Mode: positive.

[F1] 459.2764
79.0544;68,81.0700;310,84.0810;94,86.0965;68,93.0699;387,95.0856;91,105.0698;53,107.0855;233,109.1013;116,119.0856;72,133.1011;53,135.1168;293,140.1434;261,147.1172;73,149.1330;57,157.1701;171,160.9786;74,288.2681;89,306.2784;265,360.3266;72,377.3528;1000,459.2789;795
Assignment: Small ions: 157.1701 C9H21N2+, 149.1330 C11H17+, 147.1172 C11H15+, 140.1434 C9H18N+, 135.1168 C10H15+, 119.0856 C9H11+, 109.1013 C8H13+, 107.0855 C8H11+, 105.0698 C8H9+, 95.0856 C7H11+, 93.0699 C7H9+, 86.0965 C5H12N+, 84.0810 C5H10N+, 81.0700 C6H9+, 79.0544 C6H7+. RT 407 s.

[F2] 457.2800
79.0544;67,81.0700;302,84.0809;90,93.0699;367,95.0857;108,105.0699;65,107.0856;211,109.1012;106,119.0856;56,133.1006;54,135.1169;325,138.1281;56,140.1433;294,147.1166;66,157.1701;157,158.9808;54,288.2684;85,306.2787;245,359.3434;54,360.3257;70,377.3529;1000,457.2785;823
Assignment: Small ions: 157.1701 C9H21N2+, 147.1166 C11H15+, 140.1433 C9H18N+, 138.1281 C9H16N+, 135.1169 C10H15+, 119.0856 C9H11+, 109.1012 C8H13+, 107.0856 C8H11+, 105.0699 C8H9+, 95.0857 C7H11+, 93.0699 C7H9+, 84.0809 C5H10N+, 81.0700 C6H9+, 79.0544 C6H7+. RT 407 s.

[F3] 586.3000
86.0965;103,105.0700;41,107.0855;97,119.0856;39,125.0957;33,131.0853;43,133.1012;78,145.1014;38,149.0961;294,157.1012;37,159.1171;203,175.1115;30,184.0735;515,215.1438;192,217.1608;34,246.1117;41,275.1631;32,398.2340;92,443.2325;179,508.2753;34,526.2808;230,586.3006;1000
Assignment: Precursor loses C2H4O2 to 526.2808. Small ions: 159.1171 C12H15+, 157.1012 C12H13+, 149.0961 C10H13O+, 131.0853 C10H11+, 125.0957 C8H13O+, 119.0856 C9H11+, 107.0855 C8H11+, 105.0700 C8H9+, 86.0965 C5H12N+. RT 409 s.

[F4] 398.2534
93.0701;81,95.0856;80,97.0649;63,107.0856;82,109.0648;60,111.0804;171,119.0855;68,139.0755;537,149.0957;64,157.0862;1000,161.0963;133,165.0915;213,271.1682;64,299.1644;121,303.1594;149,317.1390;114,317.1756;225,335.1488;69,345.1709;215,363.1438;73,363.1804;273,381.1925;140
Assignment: Ion formula probably C21H36NO6+. Confidence 0.65. RT 416 s.
Annotated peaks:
- 93.0701 C7H9+
- 95.0856 C7H11+
- 97.0649 C6H9O+
- 107.0856 C8H11+
- 109.0648 C7H9O+
- 111.0804 C7H11O+
- 119.0855 C9H11+
- 139.0755 C8H11O2+
- 149.0957 C10H13O+
- 157.0862 C8H13O3+
- 161.0963 C11H13O+
- 165.0915 C10H13O2+
- 299.1644 C19H23O3+ (C2H13NO3 lost)
- 303.1594 C18H23O4+ (C3H13NO2 lost)
- 317.1756 C19H25O4+ (C2H11NO2 lost)

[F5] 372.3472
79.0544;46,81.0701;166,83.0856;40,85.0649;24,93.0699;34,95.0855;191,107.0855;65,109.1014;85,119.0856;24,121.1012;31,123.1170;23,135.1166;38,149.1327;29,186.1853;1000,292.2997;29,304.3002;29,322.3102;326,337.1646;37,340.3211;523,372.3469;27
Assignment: A weak lead: Cer 22:0;O2, C22H45NO3, [M+H]+. Confidence 0.55. RT 419 s.
Annotated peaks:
- 79.0544 C6H7+
- 81.0701 C6H9+
- 95.0855 C7H11+
- 107.0855 C8H11+
- 109.1014 C8H13+
- 186.1853 C11H24NO+
- 322.3102 C21H40NO+ (CH6O2 lost)
- 340.3211 C21H42NO2+ (CH4O lost)
- 372.3469 C22H46NO3+ (precursor)

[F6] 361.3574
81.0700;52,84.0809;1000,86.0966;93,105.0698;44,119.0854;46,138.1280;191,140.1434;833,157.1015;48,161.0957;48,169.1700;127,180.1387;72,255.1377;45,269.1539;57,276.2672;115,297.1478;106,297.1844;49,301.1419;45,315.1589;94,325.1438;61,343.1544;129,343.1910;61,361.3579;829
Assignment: Likely formula C24H44N2 ([M+H]+, ion C24H45N2+). Confidence 0.77. RT 420 s.
Annotated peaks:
- 81.0700 C6H9+
- 84.0809 C5H10N+
- 86.0966 C5H12N+
- 105.0698 C8H9+
- 119.0854 C9H11+
- 138.1280 C9H16N+
- 140.1434 C9H18N+
- 157.1015 C12H13+
- 169.1700 C10H21N2+
- 361.3579 C24H45N2+ (precursor)

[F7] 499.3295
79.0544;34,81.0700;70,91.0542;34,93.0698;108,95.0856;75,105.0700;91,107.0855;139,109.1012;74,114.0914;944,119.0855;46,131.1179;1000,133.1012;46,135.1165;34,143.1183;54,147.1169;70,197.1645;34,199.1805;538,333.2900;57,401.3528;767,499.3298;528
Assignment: Precursor loses H3PO4 to 401.3528. Small ions: 147.1169 C11H15+, 143.1183 C7H15N2O+, 131.1179 C6H15N2O+, 114.0914 C6H12NO+, 109.1012 C8H13+, 107.0855 C8H11+, 105.0700 C8H9+, 95.0856 C7H11+, 93.0698 C7H9+, 81.0700 C6H9+. Ranked ion formulas (unconfirmed): C26H48N2O5P+ 0.35. RT 420 s.

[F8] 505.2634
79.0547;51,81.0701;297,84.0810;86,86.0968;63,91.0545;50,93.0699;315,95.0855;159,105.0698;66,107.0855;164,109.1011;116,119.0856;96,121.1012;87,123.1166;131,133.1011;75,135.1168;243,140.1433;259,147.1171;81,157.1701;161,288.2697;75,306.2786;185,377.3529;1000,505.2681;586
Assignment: Small ions: 157.1701 C9H21N2+, 147.1171 C11H15+, 140.1433 C9H18N+, 135.1168 C10H15+, 123.1166 C9H15+, 119.0856 C9H11+, 109.1011 C8H13+, 107.0855 C8H11+, 105.0698 C8H9+, 95.0855 C7H11+, 93.0699 C7H9+, 86.0968 C5H12N+, 84.0810 C5H10N+, 81.0701 C6H9+, 79.0547 C6H7+. RT 423 s.

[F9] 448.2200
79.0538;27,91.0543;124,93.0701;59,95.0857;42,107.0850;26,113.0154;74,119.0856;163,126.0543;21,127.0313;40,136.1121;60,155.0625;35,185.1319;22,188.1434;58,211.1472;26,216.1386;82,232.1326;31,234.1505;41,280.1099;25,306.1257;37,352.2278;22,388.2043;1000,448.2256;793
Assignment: Small ions: 136.1121 C9H14N+, 119.0856 C9H11+, 93.0701 C7H9+, 91.0543 C7H7+. RT 428 s.

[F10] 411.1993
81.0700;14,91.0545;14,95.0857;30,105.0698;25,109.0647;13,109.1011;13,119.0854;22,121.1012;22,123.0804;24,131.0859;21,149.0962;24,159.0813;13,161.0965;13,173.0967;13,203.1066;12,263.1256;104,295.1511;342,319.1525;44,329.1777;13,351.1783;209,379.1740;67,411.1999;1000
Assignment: Ion formula probably C19H32NaO8+. This spectrum alone may not be enough to confirm it. Confidence 0.64. RT 444 s.
Annotated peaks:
- 81.0700 C6H9+
- 91.0545 C7H7+
- 95.0857 C7H11+
- 105.0698 C8H9+
- 119.0854 C9H11+
- 123.0804 C8H11O+
- 131.0859 C10H11+
- 149.0962 C10H13O+
- 263.1256 C13H20NaO4+
- 295.1511 C14H24NaO5+
- 319.1525 C16H24NaO5+ (C3H8O3 lost)
- 351.1783 C17H28NaO6+ (C2H4O2 lost)
- 379.1740 C18H28NaO7+ (CH4O lost)
- 411.1999 C19H32NaO8+ (precursor)

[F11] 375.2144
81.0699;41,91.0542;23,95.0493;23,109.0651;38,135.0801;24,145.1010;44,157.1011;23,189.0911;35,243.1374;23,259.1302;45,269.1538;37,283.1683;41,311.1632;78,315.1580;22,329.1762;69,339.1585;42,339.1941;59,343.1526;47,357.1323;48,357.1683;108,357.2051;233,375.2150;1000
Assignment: Ion formula probably C20H32NaO5+. A better scan would help confirm this. RT 445 s.

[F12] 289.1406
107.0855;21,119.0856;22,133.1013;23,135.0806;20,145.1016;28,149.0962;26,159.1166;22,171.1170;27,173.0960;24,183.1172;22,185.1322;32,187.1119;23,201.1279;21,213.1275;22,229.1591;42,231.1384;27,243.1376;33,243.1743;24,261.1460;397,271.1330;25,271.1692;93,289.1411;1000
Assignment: Likely formula C15H22O4 ([M+Na]+, ion C15H22NaO4+). Another ion of the same compound would help confirm this. Confidence 0.85. RT 451 s.
Annotated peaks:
- 107.0855 C8H11+
- 119.0856 C9H11+
- 135.0806 C9H11O+
- 149.0962 C10H13O+
- 159.1166 C12H15+
- 171.1170 C13H15+
- 173.0960 C12H13O+
- 183.1172 C14H15+
- 185.1322 C14H17+
- 187.1119 C13H15O+
- 201.1279 C14H17O+ (CH5NaO3 lost)
- 213.1275 C15H17O+ (H5NaO3 lost)
- 231.1384 C15H19O2+ (H3NaO2 lost)
- 261.1460 C14H22NaO3+ (CO lost)
- 289.1411 C15H22NaO4+ (precursor)

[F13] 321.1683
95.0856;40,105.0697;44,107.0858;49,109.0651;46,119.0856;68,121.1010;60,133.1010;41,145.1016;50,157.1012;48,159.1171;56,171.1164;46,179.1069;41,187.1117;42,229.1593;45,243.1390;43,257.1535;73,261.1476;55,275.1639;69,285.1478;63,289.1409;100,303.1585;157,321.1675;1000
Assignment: Precursor loses H2O to 303.1585, 2 H2O to 285.1478, CH2O2 to 275.1639, CH2O2 + H2O to 257.1535. Small ions: 171.1164 C13H15+, 159.1171 C12H15+, 157.1012 C12H13+, 119.0856 C9H11+, 109.0651 C7H9O+, 107.0858 C8H11+, 105.0697 C8H9+, 95.0856 C7H11+. RT 456 s.

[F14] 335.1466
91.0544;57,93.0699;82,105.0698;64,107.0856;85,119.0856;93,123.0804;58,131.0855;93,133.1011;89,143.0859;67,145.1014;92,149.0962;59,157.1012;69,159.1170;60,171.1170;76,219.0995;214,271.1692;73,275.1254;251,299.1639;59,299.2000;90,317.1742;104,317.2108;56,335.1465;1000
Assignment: Likely formula C16H24O6 ([M+Na]+, ion C16H24NaO6+). Confidence 0.85. RT 456 s.
Annotated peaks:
- 91.0544 C7H7+
- 93.0699 C7H9+
- 105.0698 C8H9+
- 107.0856 C8H11+
- 119.0856 C9H11+
- 123.0804 C8H11O+
- 131.0855 C10H11+
- 143.0859 C11H11+
- 149.0962 C10H13O+
- 157.1012 C12H13+
- 159.1170 C12H15+
- 171.1170 C13H15+
- 219.0995 C11H16NaO3+
- 275.1254 C14H20NaO4+ (C2H4O2 lost)
- 335.1465 C16H24NaO6+ (precursor)

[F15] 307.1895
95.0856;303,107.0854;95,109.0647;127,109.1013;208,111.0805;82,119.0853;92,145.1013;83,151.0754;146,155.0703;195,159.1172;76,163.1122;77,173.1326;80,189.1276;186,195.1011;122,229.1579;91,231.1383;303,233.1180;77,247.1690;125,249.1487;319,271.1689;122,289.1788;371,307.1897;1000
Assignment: Composition C18H27O4+; not identified further. Confidence 1.00. RT 471 s.
Annotated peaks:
- 95.0856 C7H11+
- 107.0854 C8H11+
- 109.0647 C7H9O+
- 109.1013 C8H13+
- 111.0805 C7H11O+
- 119.0853 C9H11+
- 151.0754 C9H11O2+
- 155.0703 C8H11O3+
- 159.1172 C12H15+
- 163.1122 C11H15O+
- 173.1326 C13H17+
- 189.1276 C13H17O+
- 195.1011 C11H15O3+
- 229.1579 C16H21O+ (C2H6O3 lost)
- 231.1383 C15H19O2+ (C3H8O2 lost)
- 233.1180 C14H17O3+ (C4H10O lost)
- 247.1690 C16H23O2+ (C2H4O2 lost)
- 249.1487 C15H21O3+ (C3H6O lost)
- 271.1689 C18H23O2+ (2 H2O lost)
- 307.1897 C18H27O4+ (precursor)

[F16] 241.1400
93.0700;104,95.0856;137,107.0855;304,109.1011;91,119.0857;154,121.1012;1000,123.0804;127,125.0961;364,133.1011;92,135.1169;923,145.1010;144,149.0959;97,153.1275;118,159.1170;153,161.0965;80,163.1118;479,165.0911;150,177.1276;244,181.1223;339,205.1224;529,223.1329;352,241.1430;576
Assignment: Not annotated. RT 482 s.

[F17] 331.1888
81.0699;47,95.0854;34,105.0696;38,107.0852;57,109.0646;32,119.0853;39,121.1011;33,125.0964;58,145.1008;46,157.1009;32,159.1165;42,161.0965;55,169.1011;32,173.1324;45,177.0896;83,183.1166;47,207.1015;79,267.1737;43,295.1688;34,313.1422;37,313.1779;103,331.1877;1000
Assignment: Precursor loses H2O to 313.1779, 2 H2O to 295.1688, CH2O2 + H2O to 267.1737. Small ions: 173.1324 C13H17+, 169.1011 C13H13+, 159.1165 C12H15+, 157.1009 C12H13+, 125.0964 C8H13O+, 119.0853 C9H11+, 109.0646 C7H9O+, 107.0852 C8H11+, 105.0696 C8H9+, 95.0854 C7H11+, 81.0699 C6H9+. RT 483 s.

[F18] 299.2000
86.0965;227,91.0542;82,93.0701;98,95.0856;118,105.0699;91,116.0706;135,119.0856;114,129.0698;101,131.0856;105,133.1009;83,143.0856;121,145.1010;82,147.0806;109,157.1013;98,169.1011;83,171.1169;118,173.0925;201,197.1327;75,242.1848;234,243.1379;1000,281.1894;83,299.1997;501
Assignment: Precursor loses C4H8 to 243.1379. Small ions: 171.1169 C13H15+, 169.1011 C13H13+, 157.1013 C12H13+, 143.0856 C11H11+, 131.0856 C10H11+, 129.0698 C10H9+, 119.0856 C9H11+, 105.0699 C8H9+, 95.0856 C7H11+, 93.0701 C7H9+, 91.0542 C7H7+, 86.0965 C5H12N+. Possible markers: 86.0965 (leucine or isoleucine immonium). RT 485 s.

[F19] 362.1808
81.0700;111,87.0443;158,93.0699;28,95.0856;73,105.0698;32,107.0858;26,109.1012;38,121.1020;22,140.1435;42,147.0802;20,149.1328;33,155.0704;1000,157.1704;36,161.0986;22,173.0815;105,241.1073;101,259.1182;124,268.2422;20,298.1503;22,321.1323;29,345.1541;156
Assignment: Tentatively CC1CC(=O)OC(C)CC(=O)OC(C)CC(=O)OC(C)CC(=O)O1 (C16H24O8, [M+NH4]+). Confidence 0.52. RT 487 s.
Ranked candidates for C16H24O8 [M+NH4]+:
- CC1CC(=O)OC(C)CC(=O)OC(C)CC(=O)OC(C)CC(=O)O1 0.52
- other 0.48
Annotated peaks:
- 81.0700 C6H9+
- 87.0443 C4H7O2+
- 95.0856 C7H11+
- 155.0704 C8H11O3+
- 173.0815 C8H13O4+
- 241.1073 C12H17O5+
- 259.1182 C12H19O6+
- 345.1541 C16H25O8+ (NH3 lost)

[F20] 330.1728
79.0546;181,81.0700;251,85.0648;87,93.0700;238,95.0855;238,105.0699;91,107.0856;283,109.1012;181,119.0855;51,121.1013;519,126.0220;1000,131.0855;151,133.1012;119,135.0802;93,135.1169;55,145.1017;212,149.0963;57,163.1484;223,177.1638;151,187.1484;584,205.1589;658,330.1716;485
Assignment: A weak lead: FA 14:3 amide of taurine, C16H27NO4S, [M+H]+. Confidence 0.71. RT 488 s.
Annotated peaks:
- 79.0546 C6H7+
- 81.0700 C6H9+
- 85.0648 C5H9O+
- 93.0700 C7H9+
- 95.0855 C7H11+
- 105.0699 C8H9+
- 107.0856 C8H11+
- 109.1012 C8H13+
- 119.0855 C9H11+
- 126.0220 C2H8NO3S+
- 131.0855 C10H11+
- 135.0802 C9H11O+
- 135.1169 C10H15+
- 149.0963 C10H13O+
- 163.1484 C12H19+
- 177.1638 C13H21+
- 187.1484 C14H19+
- 205.1589 C14H21O+
- 330.1716 C16H28NO4S+ (precursor)

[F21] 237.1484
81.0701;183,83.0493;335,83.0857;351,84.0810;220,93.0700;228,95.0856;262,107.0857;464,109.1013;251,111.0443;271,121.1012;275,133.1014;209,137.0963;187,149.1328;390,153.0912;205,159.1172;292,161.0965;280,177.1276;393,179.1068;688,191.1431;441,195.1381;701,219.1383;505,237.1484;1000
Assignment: Precursor loses H2O to 219.1383, C2H2O to 195.1381, CH2O2 to 191.1431, C2H4O2 to 177.1276. Small ions: 159.1172 C12H15+, 153.0912 C9H13O2+, 149.1328 C11H17+, 137.0963 C9H13O+, 111.0443 C6H7O2+, 109.1013 C8H13+, 107.0857 C8H11+, 95.0856 C7H11+, 93.0700 C7H9+, 84.0810 C5H10N+, 83.0857 C6H11+, 83.0493 C5H7O+, 81.0701 C6H9+. Possible markers: 84.0810 (lysine or pipecolate immonium). RT 493 s.

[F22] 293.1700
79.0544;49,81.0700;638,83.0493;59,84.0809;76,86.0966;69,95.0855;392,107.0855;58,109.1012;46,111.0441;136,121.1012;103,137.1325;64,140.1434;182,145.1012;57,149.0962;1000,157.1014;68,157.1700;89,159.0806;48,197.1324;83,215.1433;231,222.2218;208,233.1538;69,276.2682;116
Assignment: Small ions: 157.1700 C9H21N2+, 157.1014 C12H13+, 149.0962 C10H13O+, 140.1434 C9H18N+, 137.1325 C10H17+, 107.0855 C8H11+, 95.0855 C7H11+, 86.0966 C5H12N+, 84.0809 C5H10N+, 83.0493 C5H7O+, 81.0700 C6H9+. Ranked ion formulas (unconfirmed): C12H25N2O6+ 0.11. RT 496 s.

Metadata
Source given for the study: environmental samples
MS platform: Q Exactive
Preparation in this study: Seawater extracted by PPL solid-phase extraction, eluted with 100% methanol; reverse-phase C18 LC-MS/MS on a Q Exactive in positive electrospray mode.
Material: seawater dissolved organic matter
Extract: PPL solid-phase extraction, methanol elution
Latitude and longitude as deposited: 34.85 N, 121.58 W
Method: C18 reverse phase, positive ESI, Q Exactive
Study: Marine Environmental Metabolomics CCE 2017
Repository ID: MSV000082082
